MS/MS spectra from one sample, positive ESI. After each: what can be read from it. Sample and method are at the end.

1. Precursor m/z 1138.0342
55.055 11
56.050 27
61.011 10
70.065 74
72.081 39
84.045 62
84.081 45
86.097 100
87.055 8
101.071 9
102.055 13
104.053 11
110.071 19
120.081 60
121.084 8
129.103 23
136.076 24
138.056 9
By mass alone: 138.056 C7H8NO2+, 136.076 C8H10NO+, 129.103 C6H13N2O+, 120.081 C8H10N+, 110.071 C5H8N3+, 102.055 C4H8NO2+, 101.071 C4H9N2O+, 87.055 C3H7N2O+, 86.097 C5H12N+, 84.081 C5H10N+, 84.045 C4H6NO+, 72.081 C4H10N+, 70.065 C4H8N+, 56.050 C3H6N+, 55.055 C4H7+. No confident formula. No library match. tR 243 s.

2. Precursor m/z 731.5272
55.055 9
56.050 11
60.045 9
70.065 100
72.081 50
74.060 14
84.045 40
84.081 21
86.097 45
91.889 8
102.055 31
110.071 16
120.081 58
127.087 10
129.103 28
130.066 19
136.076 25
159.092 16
By mass alone: 159.092 C10H11N2+, 136.076 C8H10NO+, 130.066 C9H8N+, 129.103 C6H13N2O+, 127.087 C6H11N2O+, 120.081 C8H10N+, 110.071 C5H8N3+, 102.055 C4H8NO2+, 86.097 C5H12N+, 84.081 C5H10N+, 84.045 C4H6NO+, 74.060 C3H8NO+, 72.081 C4H10N+, 70.065 C4H8N+, 60.045 C2H6NO+, 56.050 C3H6N+, 55.055 C4H7+. Ranked ion formulas (unconfirmed): C36H71N6O9+ (score 0.24, explains 97%). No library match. tR 226 s.

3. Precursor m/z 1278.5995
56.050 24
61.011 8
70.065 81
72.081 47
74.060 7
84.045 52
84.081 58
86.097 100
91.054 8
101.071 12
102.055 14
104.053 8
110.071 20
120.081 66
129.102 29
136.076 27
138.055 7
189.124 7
By mass alone: 138.055 C7H8NO2+, 136.076 C8H10NO+, 129.102 C6H13N2O+, 120.081 C8H10N+, 110.071 C5H8N3+, 102.055 C4H8NO2+, 101.071 C4H9N2O+, 91.054 C7H7+, 86.097 C5H12N+, 84.081 C5H10N+, 84.045 C4H6NO+, 74.060 C3H8NO+, 72.081 C4H10N+, 70.065 C4H8N+, 56.050 C3H6N+. No confident formula. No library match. tR 243 s.

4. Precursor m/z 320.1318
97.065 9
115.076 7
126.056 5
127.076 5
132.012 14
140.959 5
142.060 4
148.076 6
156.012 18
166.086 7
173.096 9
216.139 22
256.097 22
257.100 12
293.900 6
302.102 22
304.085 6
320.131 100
By mass alone: 127.076 C7H11O2+, 115.076 C6H11O2+, 97.065 C6H9O+. No confident formula. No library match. tR 190 s.

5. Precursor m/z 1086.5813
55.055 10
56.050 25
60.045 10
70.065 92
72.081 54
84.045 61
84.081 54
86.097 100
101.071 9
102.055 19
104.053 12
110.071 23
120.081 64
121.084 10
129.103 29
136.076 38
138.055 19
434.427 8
By mass alone: 138.055 C7H8NO2+, 136.076 C8H10NO+, 129.103 C6H13N2O+, 120.081 C8H10N+, 110.071 C5H8N3+, 102.055 C4H8NO2+, 101.071 C4H9N2O+, 86.097 C5H12N+, 84.081 C5H10N+, 84.045 C4H6NO+, 72.081 C4H10N+, 70.065 C4H8N+, 60.045 C2H6NO+, 56.050 C3H6N+, 55.055 C4H7+. No confident formula. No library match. tR 240 s.

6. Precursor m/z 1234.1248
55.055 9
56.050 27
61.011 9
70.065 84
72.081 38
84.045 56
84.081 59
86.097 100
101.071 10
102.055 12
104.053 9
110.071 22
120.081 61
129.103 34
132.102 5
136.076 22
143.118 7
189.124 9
By mass alone: 143.118 C7H15N2O+, 136.076 C8H10NO+, 132.102 C6H14NO2+, 129.103 C6H13N2O+, 120.081 C8H10N+, 110.071 C5H8N3+, 102.055 C4H8NO2+, 101.071 C4H9N2O+, 86.097 C5H12N+, 84.081 C5H10N+, 84.045 C4H6NO+, 72.081 C4H10N+, 70.065 C4H8N+, 56.050 C3H6N+, 55.055 C4H7+. No confident formula. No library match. tR 223 s.

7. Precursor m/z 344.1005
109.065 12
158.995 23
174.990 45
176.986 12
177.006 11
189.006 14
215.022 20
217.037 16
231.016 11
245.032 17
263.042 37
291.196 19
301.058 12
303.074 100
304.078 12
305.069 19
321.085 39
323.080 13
Likely metal adduct ion. tR 198 s.

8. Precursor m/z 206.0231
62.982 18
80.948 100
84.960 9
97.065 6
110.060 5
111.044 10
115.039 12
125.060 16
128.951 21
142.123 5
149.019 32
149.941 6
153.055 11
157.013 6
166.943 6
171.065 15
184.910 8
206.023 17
By mass alone: 125.060 C7H9O2+, 115.039 C5H7O3+, 111.044 C6H7O2+, 110.060 C6H8NO+, 97.065 C6H9O+. No confident formula. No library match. tR 26 s.

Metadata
Source: Homo sapiens
Mass spectrometer: Q Exactive
Study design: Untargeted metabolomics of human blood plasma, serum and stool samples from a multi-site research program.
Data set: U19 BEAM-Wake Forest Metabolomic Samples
Keywords: Serum, Plasma, Fecal
